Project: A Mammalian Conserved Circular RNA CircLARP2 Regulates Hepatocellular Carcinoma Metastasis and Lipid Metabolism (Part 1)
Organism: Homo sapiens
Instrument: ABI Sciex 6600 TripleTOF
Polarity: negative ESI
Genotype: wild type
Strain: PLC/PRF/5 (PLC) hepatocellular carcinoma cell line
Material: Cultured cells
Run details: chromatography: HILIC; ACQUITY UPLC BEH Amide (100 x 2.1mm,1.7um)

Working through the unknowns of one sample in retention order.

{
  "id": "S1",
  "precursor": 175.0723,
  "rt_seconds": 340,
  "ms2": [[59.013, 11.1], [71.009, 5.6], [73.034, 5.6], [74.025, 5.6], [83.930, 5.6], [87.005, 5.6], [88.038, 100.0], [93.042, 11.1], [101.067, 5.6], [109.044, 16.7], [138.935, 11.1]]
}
Small ions: 74.025 C2H4NO2-, 59.013 C2H3O2-.

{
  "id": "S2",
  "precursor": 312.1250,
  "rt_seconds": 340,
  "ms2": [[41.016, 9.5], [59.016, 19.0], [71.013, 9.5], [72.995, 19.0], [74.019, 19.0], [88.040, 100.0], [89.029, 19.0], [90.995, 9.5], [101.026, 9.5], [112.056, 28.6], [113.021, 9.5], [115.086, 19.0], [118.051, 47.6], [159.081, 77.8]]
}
Small ions: 88.040 C3H6NO2-, 71.013 C3H3O2-.

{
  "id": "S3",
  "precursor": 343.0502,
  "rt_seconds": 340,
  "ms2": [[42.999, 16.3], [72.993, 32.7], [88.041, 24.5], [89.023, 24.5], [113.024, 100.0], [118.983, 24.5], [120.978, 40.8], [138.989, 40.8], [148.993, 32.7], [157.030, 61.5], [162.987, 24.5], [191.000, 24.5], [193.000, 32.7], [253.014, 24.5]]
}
Losses from the precursor: C6H12O6 to 162.987. Small ions: 89.023 C3H5O3-, 88.041 C3H6NO2-, 72.993 C2HO3-. Often a marker: 89.023 (lactate); isomers are possible.

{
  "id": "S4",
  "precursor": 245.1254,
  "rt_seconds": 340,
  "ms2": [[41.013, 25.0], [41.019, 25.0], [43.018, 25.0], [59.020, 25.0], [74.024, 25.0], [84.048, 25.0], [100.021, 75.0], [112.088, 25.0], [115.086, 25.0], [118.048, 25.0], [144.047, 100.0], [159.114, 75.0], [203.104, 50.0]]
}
Tentative composition C9H17N4O4-. This scan alone may not settle the call.

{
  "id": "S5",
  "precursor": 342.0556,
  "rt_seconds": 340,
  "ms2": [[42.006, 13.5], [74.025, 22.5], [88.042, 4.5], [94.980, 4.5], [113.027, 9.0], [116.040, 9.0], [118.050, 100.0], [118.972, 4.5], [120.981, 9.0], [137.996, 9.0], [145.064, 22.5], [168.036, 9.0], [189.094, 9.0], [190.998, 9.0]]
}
Small ions: 118.050 C4H8NO3-, 74.025 C2H4NO2-. Often a marker: 74.025 (glycinate); isomers are possible.

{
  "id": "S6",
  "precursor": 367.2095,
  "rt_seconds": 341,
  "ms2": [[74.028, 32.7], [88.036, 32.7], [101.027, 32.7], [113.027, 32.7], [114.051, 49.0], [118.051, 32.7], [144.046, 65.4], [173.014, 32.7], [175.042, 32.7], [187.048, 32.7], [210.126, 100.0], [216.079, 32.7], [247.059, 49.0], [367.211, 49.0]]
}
Likely formula C16H28N6O4 ([M-H]-, ion C16H27N6O4-). This scan alone may not settle the call.
Candidates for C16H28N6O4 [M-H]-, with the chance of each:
H-arg-pro-pro-oh sulfate salt, NC(N)=NCCCC(N)C(=O)N1CCCC1C(=O)N1CCCC1C(=O)O: 36%
Pro-Arg-Pro, N=C(N)NCCCC(NC(=O)C1CCCN1)C(=O)N1CCCC1C(=O)O: 7%
none of these: 57%
Annotated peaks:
367.211 precursor
187.048 C5H7N4O4- (C11H20N2 lost)
144.046 C9H6NO-
118.051 C4H8NO3-

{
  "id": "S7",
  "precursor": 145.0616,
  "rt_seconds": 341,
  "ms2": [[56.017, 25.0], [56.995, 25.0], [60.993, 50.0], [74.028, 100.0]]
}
Likely formula C5H10N2O3 ([M-H]-, ion C5H9N2O3-). Much of the strong signal is not assigned to this ion.

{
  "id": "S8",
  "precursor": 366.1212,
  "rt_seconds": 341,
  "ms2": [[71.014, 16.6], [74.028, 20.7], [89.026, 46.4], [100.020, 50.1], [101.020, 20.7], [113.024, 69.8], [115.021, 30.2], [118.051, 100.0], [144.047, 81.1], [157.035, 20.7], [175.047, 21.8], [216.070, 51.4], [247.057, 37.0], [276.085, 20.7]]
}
Small ions: 71.014 C3H3O2-.

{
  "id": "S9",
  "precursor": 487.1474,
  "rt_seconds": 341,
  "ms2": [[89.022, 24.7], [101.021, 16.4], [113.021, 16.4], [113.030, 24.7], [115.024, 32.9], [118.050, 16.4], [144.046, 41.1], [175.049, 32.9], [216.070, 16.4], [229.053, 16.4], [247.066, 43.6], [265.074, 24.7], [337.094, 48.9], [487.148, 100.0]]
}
Tentative composition C21H27O13-. This scan alone may not settle the call.

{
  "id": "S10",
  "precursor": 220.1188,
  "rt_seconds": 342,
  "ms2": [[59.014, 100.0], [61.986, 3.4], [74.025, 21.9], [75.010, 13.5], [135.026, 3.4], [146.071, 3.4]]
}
Likely formula C9H19NO5 ([M-H]-, ion C9H18NO5-).
Annotated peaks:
75.010 C2H3O3- (C7H15NO2 lost)
74.025 C2H4NO2- (C7H14O3 lost)
59.014 C2H3O2- (C7H15NO3 lost)

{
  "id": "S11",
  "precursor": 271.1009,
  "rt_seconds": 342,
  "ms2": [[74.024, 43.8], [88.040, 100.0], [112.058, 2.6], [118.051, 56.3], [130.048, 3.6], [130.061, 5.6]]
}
Small ions: 88.040 C3H6NO2-, 74.024 C2H4NO2-. Often a marker: 74.024 (glycinate); isomers are possible.

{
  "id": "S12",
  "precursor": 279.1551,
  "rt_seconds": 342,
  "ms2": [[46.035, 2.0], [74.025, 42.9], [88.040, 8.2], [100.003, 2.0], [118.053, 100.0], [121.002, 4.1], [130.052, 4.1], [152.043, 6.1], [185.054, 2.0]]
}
Ranked ion formulas (unconfirmed): C11H23N2O6-, score 0.51. If C11H23N2O6-: peaks explained: 130.052 C5H8NO3-, 88.040 C3H6NO2-, 74.025 C2H4NO2-. The spectrum may be mixed.

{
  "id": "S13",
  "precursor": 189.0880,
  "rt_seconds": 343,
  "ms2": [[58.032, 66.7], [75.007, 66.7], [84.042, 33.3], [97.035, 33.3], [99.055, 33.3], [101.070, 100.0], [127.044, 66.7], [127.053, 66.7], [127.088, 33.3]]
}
Likely formula C7H14N2O4 ([M-H]-, ion C7H13N2O4-). Much of the strong signal is not assigned to this ion.

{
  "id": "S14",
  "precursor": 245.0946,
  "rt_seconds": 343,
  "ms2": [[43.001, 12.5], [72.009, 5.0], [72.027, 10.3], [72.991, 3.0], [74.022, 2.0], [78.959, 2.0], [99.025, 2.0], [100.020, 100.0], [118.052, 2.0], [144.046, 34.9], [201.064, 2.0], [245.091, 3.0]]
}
Ranked ion formulas (unconfirmed): C13H13N2O3-, score 0.33. Small ions: 72.009 C2H2NO2-.

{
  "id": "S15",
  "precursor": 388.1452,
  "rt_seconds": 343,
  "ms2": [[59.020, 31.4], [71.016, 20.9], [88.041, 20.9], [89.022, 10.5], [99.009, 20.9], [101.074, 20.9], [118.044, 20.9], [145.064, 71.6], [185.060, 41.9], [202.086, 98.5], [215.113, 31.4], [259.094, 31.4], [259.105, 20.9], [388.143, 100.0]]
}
Small ions: 99.009 C4H3O3-, 88.041 C3H6NO2-.

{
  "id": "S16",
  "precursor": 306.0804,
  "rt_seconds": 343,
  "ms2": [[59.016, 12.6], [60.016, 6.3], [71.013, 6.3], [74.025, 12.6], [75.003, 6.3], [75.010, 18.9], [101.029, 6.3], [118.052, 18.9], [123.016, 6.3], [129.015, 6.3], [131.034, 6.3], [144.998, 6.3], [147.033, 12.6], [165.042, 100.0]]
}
Tentative composition C11H16NO9-. Possibly formed in the source.
Annotated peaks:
144.998 CH5O8- (C10H11NO lost)
131.034 C5H7O4- (C6H9NO5 lost)
118.052 C4H8NO3- (C7H8O6 lost)
75.010 C2H3O3-
74.025 C2H4NO2-
71.013 C3H3O2-

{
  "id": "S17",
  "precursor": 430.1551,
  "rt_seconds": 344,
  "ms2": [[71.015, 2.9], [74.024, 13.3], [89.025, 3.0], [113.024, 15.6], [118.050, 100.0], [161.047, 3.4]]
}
Tentative composition C15H28NO13-.
Annotated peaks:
118.050 C4H8NO3-
113.024 C5H5O3-
74.024 C2H4NO2-

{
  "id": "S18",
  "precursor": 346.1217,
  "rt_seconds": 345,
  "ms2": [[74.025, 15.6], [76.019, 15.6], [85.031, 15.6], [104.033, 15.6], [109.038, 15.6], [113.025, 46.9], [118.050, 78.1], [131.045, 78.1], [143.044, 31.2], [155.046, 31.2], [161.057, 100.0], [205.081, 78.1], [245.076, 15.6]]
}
Losses from the precursor: C8H13NO5 to 143.044. Small ions: 118.050 C4H8NO3-, 113.025 C5H5O3-, 85.031 C4H5O2-, 74.025 C2H4NO2-. Often a marker: 113.025 (hexuronic acid or hexose fragment), 74.025 (glycinate); isomers are possible.

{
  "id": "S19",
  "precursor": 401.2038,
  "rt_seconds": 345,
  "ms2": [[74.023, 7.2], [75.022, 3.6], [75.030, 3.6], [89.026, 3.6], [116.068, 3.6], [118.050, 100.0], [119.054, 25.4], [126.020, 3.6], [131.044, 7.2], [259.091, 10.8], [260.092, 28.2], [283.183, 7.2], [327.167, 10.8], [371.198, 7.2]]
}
Tentative composition C17H29N4O7-. This ion alone may not settle the call.
Annotated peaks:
327.167 C14H23N4O5- (C3H6O2 lost)
260.092 C14H14NO4- (C3H15N3O3 lost)
259.091 C10H15N2O6- (C7H14N2O lost)
118.050 C4H8NO3-

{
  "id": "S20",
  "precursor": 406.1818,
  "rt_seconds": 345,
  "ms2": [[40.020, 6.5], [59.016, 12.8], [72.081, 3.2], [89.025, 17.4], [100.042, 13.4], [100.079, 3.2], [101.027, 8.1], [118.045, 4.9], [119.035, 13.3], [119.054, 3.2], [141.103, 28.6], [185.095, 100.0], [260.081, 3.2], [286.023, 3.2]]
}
Likely formula C16H29N3O9 ([M-H]-, ion C16H28N3O9-).
Annotated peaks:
185.095 C8H13N2O3-
141.103 C7H13N2O-
119.035 C4H7O4-
89.025 C3H5O3-
40.020 C2H2N-

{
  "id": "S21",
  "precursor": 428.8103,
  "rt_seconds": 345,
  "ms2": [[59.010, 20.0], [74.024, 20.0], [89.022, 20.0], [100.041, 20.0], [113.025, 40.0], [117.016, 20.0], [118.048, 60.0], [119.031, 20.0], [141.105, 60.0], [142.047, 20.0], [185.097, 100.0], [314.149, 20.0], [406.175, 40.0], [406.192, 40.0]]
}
Small ions: 141.105 C7H13N2O-, 113.025 C5H5O3-, 100.041 C4H6NO2-, 74.024 C2H4NO2-. Often a marker: 113.025 (hexuronic acid or hexose fragment), 74.024 (glycinate); isomers are possible. The spectrum may be mixed.

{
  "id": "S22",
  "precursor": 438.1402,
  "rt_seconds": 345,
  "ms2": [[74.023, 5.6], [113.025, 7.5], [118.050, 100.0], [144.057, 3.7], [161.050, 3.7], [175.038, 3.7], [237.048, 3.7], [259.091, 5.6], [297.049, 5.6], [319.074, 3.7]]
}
Small ions: 118.050 C4H8NO3-, 113.025 C5H5O3-.

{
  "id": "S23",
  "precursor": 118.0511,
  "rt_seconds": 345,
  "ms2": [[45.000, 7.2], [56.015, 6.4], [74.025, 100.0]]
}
[M-H]- of C4H9NO3, probably threonine, CC(O)C(N)C(=O)O.
Candidates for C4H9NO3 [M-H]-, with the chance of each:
threonine, CC(O)C(N)C(=O)O: 73%
1-amino-1,3-dihydroxybutan-2-one, CC(O)C(=O)C(N)O: 5%
CC(O)C(O)C=NO (in silico): 3%
none of these: 19%
Annotated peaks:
74.025 C2H4NO2- glycinate
56.015 C2H2NO- (C2H6O2 lost)

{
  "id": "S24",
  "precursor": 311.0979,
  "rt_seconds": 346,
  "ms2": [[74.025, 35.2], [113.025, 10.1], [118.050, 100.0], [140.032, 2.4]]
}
Composition C11H19O10-; not identified further. This scan alone may not settle the call. Much of the strong signal is not assigned to this ion.

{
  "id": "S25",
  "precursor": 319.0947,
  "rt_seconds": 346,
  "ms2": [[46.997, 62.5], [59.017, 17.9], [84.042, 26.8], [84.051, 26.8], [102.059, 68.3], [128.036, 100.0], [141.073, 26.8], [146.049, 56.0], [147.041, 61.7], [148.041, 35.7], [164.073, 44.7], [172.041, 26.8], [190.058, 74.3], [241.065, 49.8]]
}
Tentative composition C15H15N2O6-. This ion alone may not settle the call.
Annotated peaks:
172.041 C10H6NO2- (C5H9NO4 lost)
164.073 C9H10NO2- (C6H5NO4 lost)
148.041 C8H6NO2- (C7H9NO4 lost)
147.041 C4H7N2O4- (C11H8O2 lost)
128.036 C5H6NO3- (C10H9NO3 lost)

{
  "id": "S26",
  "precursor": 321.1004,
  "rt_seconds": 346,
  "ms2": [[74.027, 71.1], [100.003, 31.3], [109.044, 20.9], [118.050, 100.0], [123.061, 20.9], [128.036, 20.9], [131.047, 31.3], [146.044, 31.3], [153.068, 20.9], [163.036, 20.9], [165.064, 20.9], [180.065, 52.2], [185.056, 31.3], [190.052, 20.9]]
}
Small ions: 118.050 C4H8NO3-, 100.003 C3H2NO3-.

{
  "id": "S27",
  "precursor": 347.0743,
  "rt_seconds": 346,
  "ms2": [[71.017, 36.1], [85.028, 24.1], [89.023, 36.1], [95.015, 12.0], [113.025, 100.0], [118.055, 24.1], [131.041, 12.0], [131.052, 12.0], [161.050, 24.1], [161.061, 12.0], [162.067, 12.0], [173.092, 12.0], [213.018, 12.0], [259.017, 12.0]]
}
Likely formula C11H20O10 ([M+Cl]-, ion C11H20ClO10-). This ion alone may not settle the call.
Annotated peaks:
213.018 C6H10ClO6- (C5H10O4 lost)
161.061 C10H9O2- (CH11ClO8 lost)
113.025 C5H5O3-
95.015 C5H3O2-
89.023 C3H5O3-
85.028 C4H5O2-

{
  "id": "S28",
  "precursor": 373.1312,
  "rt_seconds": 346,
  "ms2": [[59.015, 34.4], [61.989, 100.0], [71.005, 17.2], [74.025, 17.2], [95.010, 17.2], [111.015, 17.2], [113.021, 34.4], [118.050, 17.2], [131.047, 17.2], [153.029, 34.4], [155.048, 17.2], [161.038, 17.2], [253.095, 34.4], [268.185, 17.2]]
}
Small ions: 118.050 C4H8NO3-, 74.025 C2H4NO2-, 59.015 C2H3O2-. Often a marker: 74.025 (glycinate); isomers are possible. The spectrum may be mixed.

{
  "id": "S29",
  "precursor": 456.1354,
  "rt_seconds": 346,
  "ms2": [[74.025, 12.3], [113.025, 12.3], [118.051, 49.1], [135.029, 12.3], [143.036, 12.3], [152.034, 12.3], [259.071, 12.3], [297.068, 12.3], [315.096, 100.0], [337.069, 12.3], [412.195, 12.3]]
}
Ranked ion formulas (unconfirmed): C20H26NO9S-, score 0.20. Small ions: 113.025 C5H5O3-, 74.025 C2H4NO2-.
